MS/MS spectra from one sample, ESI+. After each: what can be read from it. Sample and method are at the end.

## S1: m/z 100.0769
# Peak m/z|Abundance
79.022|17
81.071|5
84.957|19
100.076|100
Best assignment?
Tentative composition C5H10NO+. tR 67 s.

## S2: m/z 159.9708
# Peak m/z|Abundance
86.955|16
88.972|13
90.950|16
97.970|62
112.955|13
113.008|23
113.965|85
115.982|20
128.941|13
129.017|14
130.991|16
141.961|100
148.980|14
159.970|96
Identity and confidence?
Reads as inorganic or metal-containing ion. tR 37 s.

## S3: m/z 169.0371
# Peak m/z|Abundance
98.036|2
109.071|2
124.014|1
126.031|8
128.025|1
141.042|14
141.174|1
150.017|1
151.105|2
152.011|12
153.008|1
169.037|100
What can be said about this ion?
Tentative composition C3H10N2O4P+. May be an in-source fragment. tR 26 s.
Peak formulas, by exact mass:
  169.037: C3H10N2O4P+ (precursor)
  152.011: C3H7NO4P+ (loss of NH3)
  141.042: C2H10N2O3P+ (loss of CO)

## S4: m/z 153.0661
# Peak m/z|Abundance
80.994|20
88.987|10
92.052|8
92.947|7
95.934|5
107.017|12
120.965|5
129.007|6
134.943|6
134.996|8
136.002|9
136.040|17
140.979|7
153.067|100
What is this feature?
Tentative composition C7H9N2O2+. tR 58 s.

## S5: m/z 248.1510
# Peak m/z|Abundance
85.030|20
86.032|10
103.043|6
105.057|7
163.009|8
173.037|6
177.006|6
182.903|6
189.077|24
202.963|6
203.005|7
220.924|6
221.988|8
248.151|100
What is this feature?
Tentative composition C11H22NO5+. A better scan would help confirm this. tR 41 s.

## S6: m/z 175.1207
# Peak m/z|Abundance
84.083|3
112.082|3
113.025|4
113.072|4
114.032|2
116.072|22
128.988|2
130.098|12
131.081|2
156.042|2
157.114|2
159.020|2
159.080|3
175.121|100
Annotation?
By mass alone: 130.098 C5H12N3O+, 116.072 C5H10NO2+, 113.072 C5H9N2O+. tR 20 s.

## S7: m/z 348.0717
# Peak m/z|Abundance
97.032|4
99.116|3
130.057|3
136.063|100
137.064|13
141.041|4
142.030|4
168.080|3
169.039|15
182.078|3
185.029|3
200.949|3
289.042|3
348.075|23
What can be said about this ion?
Ion C10H15N5O7P+, likely [M+H]+ of C10H14N5O7P; structure open. tR 28 s.
Possible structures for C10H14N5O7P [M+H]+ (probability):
  adenosine 5'-monophosphate, Nc1ncnc2c1ncn2C1OC(COP(=O)(O)O)C(O)C1O 0.26
  2'-Adenylic acid, Nc1ncnc2c1ncn2C1OC(CO)C(O)C1OP(=O)(O)O 0.07
  3'-AMP, Nc1ncnc2c1ncn2C1OC(CO)C(OP(=O)(O)O)C1O 0.03
  not listed 0.64
Peak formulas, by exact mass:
  348.075: C10H15N5O7P+ (precursor)
  169.039: C3H10N2O4P+

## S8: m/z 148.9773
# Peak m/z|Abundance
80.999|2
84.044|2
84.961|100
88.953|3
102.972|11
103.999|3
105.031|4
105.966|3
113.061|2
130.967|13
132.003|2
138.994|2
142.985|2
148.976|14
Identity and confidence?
Reads as iron adduct ion (FeC2H7NO3+). tR 58 s.

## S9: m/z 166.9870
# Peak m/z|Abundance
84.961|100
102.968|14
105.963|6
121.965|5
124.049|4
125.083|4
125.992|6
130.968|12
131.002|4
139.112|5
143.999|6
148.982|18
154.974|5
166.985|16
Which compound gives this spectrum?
Reads as inorganic or metal-containing ion. tR 59 s.

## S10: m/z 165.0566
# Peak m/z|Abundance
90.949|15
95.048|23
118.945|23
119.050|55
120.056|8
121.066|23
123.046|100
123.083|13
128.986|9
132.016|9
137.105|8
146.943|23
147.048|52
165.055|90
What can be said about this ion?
Losses from the precursor: H2O to 147.048, C2H2O to 123.046. tR 33 s.

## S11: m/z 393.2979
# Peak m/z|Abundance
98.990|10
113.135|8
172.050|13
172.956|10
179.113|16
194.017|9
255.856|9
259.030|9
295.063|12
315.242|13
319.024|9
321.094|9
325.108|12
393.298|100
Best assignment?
The ion is C22H42NaO4+. This ion alone may not settle the call. tR 41 s.

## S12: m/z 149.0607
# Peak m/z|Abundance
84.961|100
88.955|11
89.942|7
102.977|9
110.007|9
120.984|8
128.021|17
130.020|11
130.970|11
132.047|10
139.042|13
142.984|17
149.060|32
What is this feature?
Tentative composition C9H9O2+. A better scan would help confirm this. Some main peaks are unassigned, so the spectrum may be mixed. tR 41 s.

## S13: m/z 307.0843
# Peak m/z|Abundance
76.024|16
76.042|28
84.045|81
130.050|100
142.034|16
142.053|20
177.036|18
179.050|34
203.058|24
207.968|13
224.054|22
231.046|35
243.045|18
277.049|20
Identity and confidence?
By mass alone: 84.045 C4H6NO+. Possible markers: 84.045 (glutamate or glutamine fragment). Tentative formulas, best first: C15H16ClN2O3+, score 0.14. tR 32 s.

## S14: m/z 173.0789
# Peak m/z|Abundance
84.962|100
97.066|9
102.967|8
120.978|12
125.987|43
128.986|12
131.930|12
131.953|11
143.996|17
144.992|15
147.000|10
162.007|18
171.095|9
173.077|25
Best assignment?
Reads as inorganic or metal-containing ion. A better scan would help confirm this. tR 69 s.

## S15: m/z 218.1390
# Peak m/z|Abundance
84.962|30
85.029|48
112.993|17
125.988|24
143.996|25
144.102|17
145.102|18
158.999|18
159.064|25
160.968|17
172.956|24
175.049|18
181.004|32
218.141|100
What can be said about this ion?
The ion is C10H20NO4+. Some main peaks are unassigned, so the spectrum may be mixed. tR 48 s.

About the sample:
Organism: Mus musculus
Instrument: maXis 4G
Preparation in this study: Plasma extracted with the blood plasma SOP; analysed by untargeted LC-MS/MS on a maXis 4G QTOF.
This injection: group: germ-free mouse
Project: Nobel twin study blood plasma
Accession: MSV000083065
